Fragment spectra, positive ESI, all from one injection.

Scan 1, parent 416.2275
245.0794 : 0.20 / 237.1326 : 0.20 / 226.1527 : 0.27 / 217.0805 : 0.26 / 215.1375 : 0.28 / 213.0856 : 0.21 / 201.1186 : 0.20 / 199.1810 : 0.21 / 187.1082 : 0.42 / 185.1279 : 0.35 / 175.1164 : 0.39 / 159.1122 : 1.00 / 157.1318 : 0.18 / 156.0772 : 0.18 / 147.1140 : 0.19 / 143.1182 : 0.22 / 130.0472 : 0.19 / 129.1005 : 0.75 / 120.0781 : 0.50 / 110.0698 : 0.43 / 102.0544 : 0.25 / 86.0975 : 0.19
By mass alone: 143.1182 C7H15N2O+, 102.0544 C4H8NO2+. No formula scored well. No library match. Eluted at 3.7 min.

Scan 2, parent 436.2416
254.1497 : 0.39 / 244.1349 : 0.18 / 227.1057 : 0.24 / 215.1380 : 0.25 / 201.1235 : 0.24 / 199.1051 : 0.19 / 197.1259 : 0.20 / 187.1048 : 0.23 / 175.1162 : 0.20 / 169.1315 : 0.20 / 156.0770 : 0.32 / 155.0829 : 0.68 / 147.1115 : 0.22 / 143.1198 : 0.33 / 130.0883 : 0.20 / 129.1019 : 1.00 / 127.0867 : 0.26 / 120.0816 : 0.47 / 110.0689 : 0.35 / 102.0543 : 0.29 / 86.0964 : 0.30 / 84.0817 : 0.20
By mass alone: 147.1115 C6H15N2O2+, 127.0867 C6H11N2O+, 102.0543 C4H8NO2+, 86.0964 C5H12N+. No formula scored well. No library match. Eluted at 3.7 min.

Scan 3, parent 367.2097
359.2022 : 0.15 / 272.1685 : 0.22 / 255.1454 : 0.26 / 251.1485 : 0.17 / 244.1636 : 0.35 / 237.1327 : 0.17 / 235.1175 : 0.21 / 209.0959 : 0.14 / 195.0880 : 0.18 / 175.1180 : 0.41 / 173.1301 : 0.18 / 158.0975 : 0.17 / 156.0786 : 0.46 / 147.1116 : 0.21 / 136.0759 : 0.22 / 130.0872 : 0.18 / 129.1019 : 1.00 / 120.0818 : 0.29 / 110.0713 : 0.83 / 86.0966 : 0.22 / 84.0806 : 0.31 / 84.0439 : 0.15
By mass alone: 147.1116 C6H15N2O2+, 136.0759 C8H10NO+, 86.0966 C5H12N+, 84.0806 C5H10N+, 84.0439 C4H6NO+. No formula scored well. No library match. Eluted at 3.8 min.

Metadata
Organism or sample type: Mus musculus
Mass spectrometer: maXis
Preparation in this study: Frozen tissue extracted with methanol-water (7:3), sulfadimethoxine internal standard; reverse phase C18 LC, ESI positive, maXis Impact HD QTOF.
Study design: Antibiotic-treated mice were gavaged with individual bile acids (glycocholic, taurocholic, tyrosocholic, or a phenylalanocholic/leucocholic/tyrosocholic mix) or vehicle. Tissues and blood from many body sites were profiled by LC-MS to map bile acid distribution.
Sample metadata: extract: methanol-water (7:3); treatment: gavage of Tyrosocholic acid; method: C18 reverse phase, ESI positive, maXis Impact HD; background: antibiotic treated (ampicillin, vancomycin, neomycin, metronidazole); material: duodenum; health: healthy
Dataset: Antibiotic Mice All Tissue
Tags: Antibiotics, Bile Acids, Mice tissue
